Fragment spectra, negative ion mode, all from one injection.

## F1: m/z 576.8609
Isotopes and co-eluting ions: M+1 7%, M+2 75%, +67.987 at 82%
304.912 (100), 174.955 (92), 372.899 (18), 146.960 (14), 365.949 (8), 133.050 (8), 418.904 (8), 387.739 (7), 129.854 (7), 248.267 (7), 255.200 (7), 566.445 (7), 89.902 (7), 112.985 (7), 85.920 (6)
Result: Likely inorganic or metal-containing ion. tR 873 s. Collision energy 35.

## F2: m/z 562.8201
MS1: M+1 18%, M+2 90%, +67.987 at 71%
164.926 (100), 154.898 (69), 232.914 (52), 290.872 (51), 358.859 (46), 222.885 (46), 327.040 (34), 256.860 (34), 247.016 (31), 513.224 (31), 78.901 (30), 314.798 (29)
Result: Likely inorganic or metal-containing ion. tR 874 s. Collision energy 35.

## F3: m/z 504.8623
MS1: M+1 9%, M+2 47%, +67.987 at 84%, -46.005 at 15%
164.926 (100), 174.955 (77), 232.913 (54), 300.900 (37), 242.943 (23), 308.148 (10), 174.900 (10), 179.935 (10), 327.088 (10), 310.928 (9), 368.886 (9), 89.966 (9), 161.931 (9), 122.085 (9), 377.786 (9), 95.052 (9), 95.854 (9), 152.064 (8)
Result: Likely inorganic or metal-containing ion. tR 875 s. Collision energy 35.

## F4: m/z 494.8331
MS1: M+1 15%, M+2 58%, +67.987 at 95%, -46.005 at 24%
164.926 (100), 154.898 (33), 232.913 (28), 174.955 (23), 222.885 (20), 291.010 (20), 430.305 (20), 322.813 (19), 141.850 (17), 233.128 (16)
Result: Likely inorganic or metal-containing ion. tR 875 s. Collision energy 35.

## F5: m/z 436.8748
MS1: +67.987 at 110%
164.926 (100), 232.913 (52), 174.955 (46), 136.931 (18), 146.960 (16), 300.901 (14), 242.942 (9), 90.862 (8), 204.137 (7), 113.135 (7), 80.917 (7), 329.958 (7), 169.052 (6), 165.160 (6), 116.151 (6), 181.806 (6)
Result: Likely inorganic or metal-containing ion. tR 875 s. Collision energy 35.

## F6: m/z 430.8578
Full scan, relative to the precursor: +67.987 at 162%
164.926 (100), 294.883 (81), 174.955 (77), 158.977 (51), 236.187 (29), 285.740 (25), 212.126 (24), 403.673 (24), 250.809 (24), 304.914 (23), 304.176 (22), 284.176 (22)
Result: Likely inorganic or metal-containing ion. tR 876 s. Collision energy 35.

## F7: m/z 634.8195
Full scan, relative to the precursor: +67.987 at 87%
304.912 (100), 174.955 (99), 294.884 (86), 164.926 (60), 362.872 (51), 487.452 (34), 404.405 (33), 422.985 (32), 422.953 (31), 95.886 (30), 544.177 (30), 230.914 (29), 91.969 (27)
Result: Likely inorganic or metal-containing ion. tR 882 s. Collision energy 35.

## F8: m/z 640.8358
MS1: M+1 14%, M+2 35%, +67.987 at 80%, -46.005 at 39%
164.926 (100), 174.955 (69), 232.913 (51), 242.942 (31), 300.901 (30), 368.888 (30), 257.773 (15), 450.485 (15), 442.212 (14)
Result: Likely inorganic or metal-containing ion. tR 883 s. Collision energy 35.

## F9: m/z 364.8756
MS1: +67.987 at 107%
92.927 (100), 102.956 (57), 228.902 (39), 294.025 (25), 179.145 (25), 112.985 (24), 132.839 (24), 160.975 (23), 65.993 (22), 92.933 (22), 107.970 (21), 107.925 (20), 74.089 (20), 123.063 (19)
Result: Likely inorganic or metal-containing ion. tR 885 s. Collision energy 35.

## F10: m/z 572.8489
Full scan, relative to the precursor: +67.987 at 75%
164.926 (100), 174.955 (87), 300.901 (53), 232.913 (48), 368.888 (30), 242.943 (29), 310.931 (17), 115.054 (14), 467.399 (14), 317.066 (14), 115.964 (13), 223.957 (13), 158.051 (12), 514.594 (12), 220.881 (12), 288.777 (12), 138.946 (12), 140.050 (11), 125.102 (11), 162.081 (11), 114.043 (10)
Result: Likely inorganic or metal-containing ion. tR 889 s. Collision energy 35.

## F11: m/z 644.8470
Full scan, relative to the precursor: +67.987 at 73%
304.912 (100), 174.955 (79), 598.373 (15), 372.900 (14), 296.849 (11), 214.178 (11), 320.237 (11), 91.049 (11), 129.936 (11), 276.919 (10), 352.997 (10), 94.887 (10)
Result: Likely inorganic or metal-containing ion. tR 891 s. Collision energy 35.

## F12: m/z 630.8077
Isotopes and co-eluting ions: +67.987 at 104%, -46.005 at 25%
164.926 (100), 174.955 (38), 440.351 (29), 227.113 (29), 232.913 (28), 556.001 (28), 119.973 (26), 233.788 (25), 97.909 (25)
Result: Likely inorganic or metal-containing ion. tR 892 s. Collision energy 35.

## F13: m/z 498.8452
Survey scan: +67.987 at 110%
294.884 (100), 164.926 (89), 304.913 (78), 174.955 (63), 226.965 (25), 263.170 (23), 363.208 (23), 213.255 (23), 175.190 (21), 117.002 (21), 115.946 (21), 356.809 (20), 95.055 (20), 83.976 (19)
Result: Likely inorganic or metal-containing ion. tR 893 s. Collision energy 35.

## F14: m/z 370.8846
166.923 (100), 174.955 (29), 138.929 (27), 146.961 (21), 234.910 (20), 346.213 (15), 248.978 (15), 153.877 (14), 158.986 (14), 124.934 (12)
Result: Likely inorganic or metal-containing ion. This scan alone may not settle the call. The spectrum may be mixed. tR 896 s. Collision energy 35.

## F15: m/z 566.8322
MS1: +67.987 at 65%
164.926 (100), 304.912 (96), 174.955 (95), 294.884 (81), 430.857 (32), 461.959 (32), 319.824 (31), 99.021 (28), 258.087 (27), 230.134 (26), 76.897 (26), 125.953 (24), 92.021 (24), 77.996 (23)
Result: Likely inorganic or metal-containing ion. tR 897 s. Collision energy 35.

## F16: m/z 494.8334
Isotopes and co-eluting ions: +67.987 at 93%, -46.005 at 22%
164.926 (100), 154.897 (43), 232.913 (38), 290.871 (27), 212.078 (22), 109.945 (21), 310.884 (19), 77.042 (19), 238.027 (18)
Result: Likely inorganic or metal-containing ion. tR 898 s. Collision energy 35.

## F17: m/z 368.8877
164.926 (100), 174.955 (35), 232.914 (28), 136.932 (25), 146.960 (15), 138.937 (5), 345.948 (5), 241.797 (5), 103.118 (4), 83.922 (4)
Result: Likely inorganic or metal-containing ion. The spectrum may be mixed. tR 899 s. Collision energy 35.

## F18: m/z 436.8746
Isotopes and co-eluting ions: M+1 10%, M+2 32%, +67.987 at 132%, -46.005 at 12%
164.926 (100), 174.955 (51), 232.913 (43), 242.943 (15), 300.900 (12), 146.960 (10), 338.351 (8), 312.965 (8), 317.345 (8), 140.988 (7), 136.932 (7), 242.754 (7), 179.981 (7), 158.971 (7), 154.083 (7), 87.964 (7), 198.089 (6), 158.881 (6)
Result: Likely inorganic or metal-containing ion. tR 899 s. Collision energy 35.

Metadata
Sample origin: Homo sapiens
MS platform: Obitrap ID-X Tribrid
Material: tibial bone
Decomposition stage: Fresh
Time: 2-10 days (fresh, pre-placement)
Method: HILIC, negative ESI, metabolomics
Clinical group: deceased body donor
Data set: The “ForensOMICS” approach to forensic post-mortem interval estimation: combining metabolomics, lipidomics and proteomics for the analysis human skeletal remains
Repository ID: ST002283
